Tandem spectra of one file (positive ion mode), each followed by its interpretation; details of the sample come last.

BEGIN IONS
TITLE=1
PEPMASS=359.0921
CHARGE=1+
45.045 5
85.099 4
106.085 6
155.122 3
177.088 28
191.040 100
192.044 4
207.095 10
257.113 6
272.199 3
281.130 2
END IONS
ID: By mass alone: 106.085 C4H12NO2+. Eluted at 33.5 min.

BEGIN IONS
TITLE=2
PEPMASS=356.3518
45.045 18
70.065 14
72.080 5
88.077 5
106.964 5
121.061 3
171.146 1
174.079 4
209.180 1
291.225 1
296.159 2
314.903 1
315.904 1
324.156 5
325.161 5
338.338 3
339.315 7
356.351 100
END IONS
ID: The ion is C22H46NO2+. Eluted at 34.2 min.

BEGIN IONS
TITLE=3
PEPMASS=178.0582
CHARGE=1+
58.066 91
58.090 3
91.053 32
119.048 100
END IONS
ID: Best ion formula, uncertain: C6H9N3NaO2+. Another ion of the same compound would help confirm this. Eluted at 38.7 min.

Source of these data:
Species: Homo sapiens
MS platform: 6545 Q-TOF LC/MS
Sample: dose: 5 uL injection
Dataset: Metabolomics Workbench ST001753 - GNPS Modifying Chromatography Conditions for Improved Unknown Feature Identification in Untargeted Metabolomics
